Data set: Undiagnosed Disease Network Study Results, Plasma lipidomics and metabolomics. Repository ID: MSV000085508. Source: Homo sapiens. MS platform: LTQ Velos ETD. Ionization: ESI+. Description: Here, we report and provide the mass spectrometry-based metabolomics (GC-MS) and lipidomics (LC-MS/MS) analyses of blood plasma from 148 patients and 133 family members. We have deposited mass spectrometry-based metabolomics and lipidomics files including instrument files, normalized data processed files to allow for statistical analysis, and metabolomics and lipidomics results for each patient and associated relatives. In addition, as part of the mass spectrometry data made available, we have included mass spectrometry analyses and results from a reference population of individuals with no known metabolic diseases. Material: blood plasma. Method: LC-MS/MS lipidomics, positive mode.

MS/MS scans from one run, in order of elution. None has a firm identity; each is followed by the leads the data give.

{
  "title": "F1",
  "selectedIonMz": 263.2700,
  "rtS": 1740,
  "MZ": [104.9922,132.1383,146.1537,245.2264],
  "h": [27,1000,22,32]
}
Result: Ion formula probably C14H35N2O2+.
Peaks:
- 132.1383: C7H18NO+

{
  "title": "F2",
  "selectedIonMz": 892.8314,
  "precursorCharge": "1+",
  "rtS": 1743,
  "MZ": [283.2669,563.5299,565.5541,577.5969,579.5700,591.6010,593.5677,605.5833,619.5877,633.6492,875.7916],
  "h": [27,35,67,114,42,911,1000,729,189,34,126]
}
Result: Ion formula probably C56H110NO6+. A better scan would help confirm this.

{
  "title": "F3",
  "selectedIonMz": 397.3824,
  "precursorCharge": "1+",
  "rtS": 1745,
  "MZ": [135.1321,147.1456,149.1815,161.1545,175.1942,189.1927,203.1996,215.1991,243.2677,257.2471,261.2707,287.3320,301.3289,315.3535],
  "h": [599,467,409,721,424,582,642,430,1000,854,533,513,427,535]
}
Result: Ion formula probably C29H49+. A better scan would help confirm this. Much of the strong signal is not assigned to this ion.

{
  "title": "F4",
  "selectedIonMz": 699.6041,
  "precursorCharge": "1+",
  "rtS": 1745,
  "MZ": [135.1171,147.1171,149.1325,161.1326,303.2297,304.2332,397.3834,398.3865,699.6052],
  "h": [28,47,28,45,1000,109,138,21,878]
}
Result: Likely SE 29:1/18:2, CCCCCC=CCC=CCCCCCCCC(=O)OC1CCC2(C)C(=CCC3C2CCC2(C)C(C(C)CCC(CC)C(C)C)CCC32)C1 or a close isomer (C47H80O2, [M+Na]+). Likely class: Steroids and steroid derivatives.
Candidates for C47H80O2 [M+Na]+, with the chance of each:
- SE 29:1/18:2, CCCCCC=CCC=CCCCCCCCC(=O)OC1CCC2(C)C(=CCC3C2CCC2(C)C(C(C)CCC(CC)C(C)C)CCC32)C1 (0.78)
- not listed (0.22)
Peaks:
- 147.1171: C11H15+
- 161.1326: C12H17+
- 303.2297: C18H32NaO2+
- 397.3834: C29H49+
- 699.6052: precursor

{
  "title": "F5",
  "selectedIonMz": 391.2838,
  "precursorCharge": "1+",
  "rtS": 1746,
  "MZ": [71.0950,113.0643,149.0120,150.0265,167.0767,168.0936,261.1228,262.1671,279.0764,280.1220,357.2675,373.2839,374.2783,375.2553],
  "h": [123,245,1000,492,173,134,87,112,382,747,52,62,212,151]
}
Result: Ion formula probably C24H39O4+. A better scan would help confirm this. Much of the strong signal is not assigned to this ion.

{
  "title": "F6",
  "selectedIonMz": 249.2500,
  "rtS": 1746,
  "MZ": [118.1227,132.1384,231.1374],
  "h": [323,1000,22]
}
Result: Unassigned.

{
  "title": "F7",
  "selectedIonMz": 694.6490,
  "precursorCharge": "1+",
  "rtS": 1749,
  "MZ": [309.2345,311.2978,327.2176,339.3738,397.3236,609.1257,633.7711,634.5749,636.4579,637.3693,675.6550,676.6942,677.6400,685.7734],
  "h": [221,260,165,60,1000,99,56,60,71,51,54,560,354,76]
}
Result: Ion formula probably C47H84NO2+. A better scan would help confirm this. Much of the strong signal is not assigned to this ion.

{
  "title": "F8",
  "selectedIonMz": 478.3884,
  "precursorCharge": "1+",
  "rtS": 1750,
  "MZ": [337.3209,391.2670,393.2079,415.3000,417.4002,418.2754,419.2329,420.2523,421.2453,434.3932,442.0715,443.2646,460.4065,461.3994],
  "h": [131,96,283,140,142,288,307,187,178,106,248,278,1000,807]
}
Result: Ion formula probably C29H52NO4+. A better scan would help confirm this. Much of the strong signal is not assigned to this ion.

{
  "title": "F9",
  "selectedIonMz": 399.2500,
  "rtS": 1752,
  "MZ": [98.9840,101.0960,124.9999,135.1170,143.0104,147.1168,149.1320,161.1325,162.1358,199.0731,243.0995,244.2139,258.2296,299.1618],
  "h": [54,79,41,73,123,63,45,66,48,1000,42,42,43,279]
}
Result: Likely Tri(butoxyethyl)phosphate, CCCCOCCOP(=O)(OCCOCCCC)OCCOCCCC (C18H39O7P, [M+H]+). Likely class: Organic phosphoric acids and derivatives.
Candidates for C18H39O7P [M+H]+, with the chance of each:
- Tri(butoxyethyl)phosphate, CCCCOCCOP(=O)(OCCOCCCC)OCCOCCCC (0.86)
- not listed (0.14)
Peaks:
- 98.9840: H4O4P+
- 101.0960: C6H13O+ from *CCOCCCC
- 124.9999: C2H6O4P+
- 135.1170: C10H15+
- 143.0104: C2H8O5P+
- 147.1168: C11H15+
- 149.1320: C11H17+
- 161.1325: C12H17+
- 199.0731: C6H16O5P+
- 243.0995: C8H20O6P+
- 299.1618: C12H28O6P+ from *OP(=O)(OCCOCCCC)OCCOCCCC

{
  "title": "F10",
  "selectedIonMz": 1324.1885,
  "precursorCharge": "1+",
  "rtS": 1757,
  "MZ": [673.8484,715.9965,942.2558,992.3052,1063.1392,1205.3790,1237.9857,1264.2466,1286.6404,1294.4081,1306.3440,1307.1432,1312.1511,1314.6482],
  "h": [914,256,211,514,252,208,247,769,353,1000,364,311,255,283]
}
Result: The ion is C90H156NaO4+. Another ion of the same compound would help confirm this.

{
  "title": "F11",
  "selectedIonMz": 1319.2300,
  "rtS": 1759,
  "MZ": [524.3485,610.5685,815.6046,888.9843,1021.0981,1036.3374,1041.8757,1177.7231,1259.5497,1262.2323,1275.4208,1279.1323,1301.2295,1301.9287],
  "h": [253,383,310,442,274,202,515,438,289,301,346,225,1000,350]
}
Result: The ion is C90H160NO4+. Another ion of the same compound would help confirm this.

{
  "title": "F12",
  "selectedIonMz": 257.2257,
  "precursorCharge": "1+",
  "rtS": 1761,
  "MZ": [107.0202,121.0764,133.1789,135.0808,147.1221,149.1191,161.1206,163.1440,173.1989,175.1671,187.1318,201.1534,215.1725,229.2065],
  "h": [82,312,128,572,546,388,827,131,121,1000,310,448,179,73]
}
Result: The ion is C19H29+. A better scan would help confirm this. Much of the strong signal is not assigned to this ion.

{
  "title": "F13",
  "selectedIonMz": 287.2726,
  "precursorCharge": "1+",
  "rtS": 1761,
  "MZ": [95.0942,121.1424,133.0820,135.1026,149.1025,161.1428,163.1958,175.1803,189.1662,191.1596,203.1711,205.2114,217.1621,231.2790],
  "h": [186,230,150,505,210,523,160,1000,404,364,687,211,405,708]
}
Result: The ion is C21H35+. A better scan would help confirm this. Much of the strong signal is not assigned to this ion.

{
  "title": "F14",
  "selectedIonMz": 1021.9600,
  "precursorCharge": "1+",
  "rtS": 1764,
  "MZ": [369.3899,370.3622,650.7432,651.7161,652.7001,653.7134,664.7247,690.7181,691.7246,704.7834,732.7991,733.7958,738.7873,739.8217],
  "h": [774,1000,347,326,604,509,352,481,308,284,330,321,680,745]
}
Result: Ion formula probably C72H123O2+. What was isolated is the M+2 isotope of that ion.

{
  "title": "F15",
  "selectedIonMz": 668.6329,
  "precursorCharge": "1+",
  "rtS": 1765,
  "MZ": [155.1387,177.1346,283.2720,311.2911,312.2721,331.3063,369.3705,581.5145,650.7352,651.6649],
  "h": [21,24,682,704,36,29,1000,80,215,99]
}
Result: The ion is C45H82NO2+. A better scan would help confirm this. Much of the strong signal is not assigned to this ion.

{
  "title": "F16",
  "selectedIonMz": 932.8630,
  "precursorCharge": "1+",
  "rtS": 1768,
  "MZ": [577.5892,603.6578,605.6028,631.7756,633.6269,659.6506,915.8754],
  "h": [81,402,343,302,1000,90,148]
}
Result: Ion formula probably C59H114NO6+. A better scan would help confirm this.

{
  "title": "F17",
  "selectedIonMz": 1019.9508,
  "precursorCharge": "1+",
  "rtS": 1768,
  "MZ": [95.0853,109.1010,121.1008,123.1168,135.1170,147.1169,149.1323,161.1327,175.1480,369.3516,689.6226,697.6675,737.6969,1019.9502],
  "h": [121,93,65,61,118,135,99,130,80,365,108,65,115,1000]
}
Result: Likely formula C72H122O2 ([M+H]+, ion C72H123O2+). A better scan would help confirm this.
Candidates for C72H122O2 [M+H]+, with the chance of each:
- CC(C)CCCC(C)C1CCC2C3CC=C4CC(CCCCCCCCC=CCCCCCCCC(=O)OC5CCC6(C)C(=CCC7C6CCC6(C)C(C(C)CCCC(C)C)CCC76)C5)CCC4(C)C3CCC12C (0.25)
- not listed (0.75)
Peaks:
- 95.0853: C7H11+
- 109.1010: C8H13+
- 121.1008: C9H13+
- 123.1168: C9H15+
- 135.1170: C10H15+
- 147.1169: C11H15+
- 149.1323: C11H17+
- 161.1327: C12H17+
- 175.1480: C13H19+
- 369.3516: C27H45+
- 689.6226: C48H81O2+
- 697.6675: C51H85+
- 737.6969: C54H89+
- 1019.9502: precursor

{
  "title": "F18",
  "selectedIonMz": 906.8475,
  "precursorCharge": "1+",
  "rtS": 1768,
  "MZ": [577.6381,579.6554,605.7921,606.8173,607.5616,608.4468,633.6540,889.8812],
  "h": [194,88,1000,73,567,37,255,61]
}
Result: Ion formula probably C57H112NO6+. A better scan would help confirm this.

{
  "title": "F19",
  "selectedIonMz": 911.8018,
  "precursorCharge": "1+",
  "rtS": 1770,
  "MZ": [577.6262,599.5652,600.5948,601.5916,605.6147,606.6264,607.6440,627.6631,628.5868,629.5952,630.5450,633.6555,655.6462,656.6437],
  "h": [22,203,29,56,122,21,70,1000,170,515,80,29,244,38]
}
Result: The ion is C57H108NaO6+. A better scan would help confirm this.

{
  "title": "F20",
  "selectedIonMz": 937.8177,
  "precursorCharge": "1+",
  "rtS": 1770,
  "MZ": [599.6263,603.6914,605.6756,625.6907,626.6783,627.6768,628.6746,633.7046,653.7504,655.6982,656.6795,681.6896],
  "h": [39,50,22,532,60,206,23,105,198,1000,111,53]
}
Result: The ion is C59H110NaO6+. A better scan would help confirm this.

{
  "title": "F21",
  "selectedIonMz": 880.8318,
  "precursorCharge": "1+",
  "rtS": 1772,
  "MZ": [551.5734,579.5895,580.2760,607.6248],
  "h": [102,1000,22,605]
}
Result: The ion is C55H110NO6+. A better scan would help confirm this.

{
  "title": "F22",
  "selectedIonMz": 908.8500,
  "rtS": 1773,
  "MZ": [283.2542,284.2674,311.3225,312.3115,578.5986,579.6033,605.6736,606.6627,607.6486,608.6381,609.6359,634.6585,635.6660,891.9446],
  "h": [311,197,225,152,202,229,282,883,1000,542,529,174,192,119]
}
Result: Ion formula probably C57H112NO6+. What was isolated is the M+2 isotope of that ion.

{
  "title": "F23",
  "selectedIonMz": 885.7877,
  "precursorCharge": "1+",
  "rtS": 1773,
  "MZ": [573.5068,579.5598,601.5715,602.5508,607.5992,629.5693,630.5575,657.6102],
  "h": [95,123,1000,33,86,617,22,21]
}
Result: The ion is C55H106NaO6+. A better scan would help confirm this.

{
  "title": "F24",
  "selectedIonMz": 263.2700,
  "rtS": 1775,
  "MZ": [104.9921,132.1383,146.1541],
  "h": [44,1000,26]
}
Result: Ion formula probably C14H35N2O2+.
Peaks:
- 132.1383: C7H18NO+

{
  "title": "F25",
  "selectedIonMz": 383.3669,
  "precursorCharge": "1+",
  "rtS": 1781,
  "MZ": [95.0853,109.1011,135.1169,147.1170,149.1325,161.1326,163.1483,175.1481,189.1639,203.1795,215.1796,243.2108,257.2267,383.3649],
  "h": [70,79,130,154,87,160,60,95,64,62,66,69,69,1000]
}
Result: Candidate ion formulas, none certain: C28H47+, score 0.88. Under C28H47+: fragments: 257.2267 C19H29+, 243.2108 C18H27+, 215.1796 C16H23+, 203.1795 C15H23+, 189.1639 C14H21+, 175.1481 C13H19+, 163.1483 C12H19+, 161.1326 C12H17+, 149.1325 C11H17+, 147.1170 C11H15+, 135.1169 C10H15+, 109.1011 C8H13+, 95.0853 C7H11+.

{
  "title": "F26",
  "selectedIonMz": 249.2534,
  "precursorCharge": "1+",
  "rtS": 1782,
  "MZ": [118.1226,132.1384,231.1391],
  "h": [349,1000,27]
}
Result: Small ions: 132.1384 C7H18NO+, 118.1226 C6H16NO+.

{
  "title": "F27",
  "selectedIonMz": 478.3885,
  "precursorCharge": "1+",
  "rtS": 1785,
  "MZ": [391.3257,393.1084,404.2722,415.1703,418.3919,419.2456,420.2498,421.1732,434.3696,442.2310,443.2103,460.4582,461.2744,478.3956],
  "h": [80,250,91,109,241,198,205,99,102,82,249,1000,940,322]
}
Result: Ion formula probably C29H52NO4+. A better scan would help confirm this. Much of the strong signal is not assigned to this ion.

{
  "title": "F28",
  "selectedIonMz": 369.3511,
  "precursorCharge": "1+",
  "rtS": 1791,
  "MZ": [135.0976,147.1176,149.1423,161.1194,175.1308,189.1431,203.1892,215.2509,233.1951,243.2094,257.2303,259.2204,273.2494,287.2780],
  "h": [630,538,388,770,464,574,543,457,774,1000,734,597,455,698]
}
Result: Ion formula probably C27H45+. Much of the strong signal is not assigned to this ion.

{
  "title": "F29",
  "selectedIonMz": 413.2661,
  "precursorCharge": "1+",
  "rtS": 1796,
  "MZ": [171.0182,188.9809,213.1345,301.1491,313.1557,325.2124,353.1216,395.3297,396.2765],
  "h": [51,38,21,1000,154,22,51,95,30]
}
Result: Ion formula probably C24H38NaO4+. A better scan would help confirm this. Much of the strong signal is not assigned to this ion.
